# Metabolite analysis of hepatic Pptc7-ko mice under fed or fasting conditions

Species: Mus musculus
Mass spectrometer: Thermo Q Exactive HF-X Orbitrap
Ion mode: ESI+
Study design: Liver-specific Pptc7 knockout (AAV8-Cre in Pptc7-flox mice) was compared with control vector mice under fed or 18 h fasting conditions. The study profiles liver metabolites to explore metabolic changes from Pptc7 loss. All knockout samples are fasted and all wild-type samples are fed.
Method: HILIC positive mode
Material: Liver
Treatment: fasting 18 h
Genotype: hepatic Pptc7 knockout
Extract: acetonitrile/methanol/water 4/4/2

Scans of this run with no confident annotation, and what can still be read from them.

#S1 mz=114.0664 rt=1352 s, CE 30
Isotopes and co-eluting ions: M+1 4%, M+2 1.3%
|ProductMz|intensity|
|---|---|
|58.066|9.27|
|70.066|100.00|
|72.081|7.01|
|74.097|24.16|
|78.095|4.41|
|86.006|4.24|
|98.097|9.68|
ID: The ion is C4H8N3O+. This scan alone may not settle the call.

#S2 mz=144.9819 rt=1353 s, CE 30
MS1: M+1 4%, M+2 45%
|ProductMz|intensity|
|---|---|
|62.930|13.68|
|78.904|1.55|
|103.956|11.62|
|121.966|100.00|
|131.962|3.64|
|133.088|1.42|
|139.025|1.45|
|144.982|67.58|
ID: Reads as inorganic or metal-containing ion.

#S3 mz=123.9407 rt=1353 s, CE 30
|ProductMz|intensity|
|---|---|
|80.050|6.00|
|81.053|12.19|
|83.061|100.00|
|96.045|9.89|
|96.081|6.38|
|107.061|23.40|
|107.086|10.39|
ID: Not annotated.

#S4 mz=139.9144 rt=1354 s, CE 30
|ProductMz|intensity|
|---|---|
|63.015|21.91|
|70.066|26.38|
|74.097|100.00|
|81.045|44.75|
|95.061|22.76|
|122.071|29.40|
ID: Not annotated.

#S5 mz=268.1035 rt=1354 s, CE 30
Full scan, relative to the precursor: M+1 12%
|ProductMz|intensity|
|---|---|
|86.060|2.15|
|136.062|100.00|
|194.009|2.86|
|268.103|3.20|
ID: [M+H]+ of C10H13N5O4; best candidate, uncertain: Adenosine, Nc1ncnc2c1ncn2C1OC(CO)C(O)C1O. Class: Purine nucleosides.
Chance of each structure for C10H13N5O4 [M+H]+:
Adenosine, Nc1ncnc2c1ncn2C1OC(CO)C(O)C1O: 0.64
none of these: 0.36

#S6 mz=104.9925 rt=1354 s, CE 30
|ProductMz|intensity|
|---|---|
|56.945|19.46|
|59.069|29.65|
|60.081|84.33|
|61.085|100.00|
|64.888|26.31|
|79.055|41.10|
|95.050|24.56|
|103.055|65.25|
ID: Unknown. The spectrum may be mixed.

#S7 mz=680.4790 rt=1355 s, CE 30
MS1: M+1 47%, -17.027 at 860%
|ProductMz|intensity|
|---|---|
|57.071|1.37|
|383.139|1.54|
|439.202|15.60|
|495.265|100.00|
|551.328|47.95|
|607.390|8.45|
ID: Fragment formulas: 607.390 C38H56O4P+, 551.328 C34H48O4P+, 495.265 C30H40O4P+, 439.202 C26H32O4P+. Tentatively Tris(2,4-di-tert-butylphenyl)phosphate, CC(C)(C)c1ccc(OP(=O)(Oc2ccc(C(C)(C)C)cc2C(C)(C)C)Oc2ccc(C(C)(C)C)cc2C(C)(C)C)c(C(C)(C)C)c1 or a related isomer (C42H63O4P, [M+NH4]+).
Chance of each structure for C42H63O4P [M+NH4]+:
Tris(2,4-di-tert-butylphenyl)phosphate, CC(C)(C)c1ccc(OP(=O)(Oc2ccc(C(C)(C)C)cc2C(C)(C)C)Oc2ccc(C(C)(C)C)cc2C(C)(C)C)c(C(C)(C)C)c1: 0.32
none of these: 0.68

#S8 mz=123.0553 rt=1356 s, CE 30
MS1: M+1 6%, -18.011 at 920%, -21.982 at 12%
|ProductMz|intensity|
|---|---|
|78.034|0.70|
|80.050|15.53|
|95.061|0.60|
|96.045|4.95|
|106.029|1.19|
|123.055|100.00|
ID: Fragments: 106.029 C6H4NO+, 96.045 C5H6NO+, 80.050 C5H6N+, 78.034 C5H4N+. [M+H]+ of C6H6N2O; best candidate, uncertain: Nicotinamide, NC(=O)c1cccnc1. Class: Pyridines and derivatives.
Chance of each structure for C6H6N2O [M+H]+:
Nicotinamide, NC(=O)c1cccnc1: 0.64
none of these: 0.36
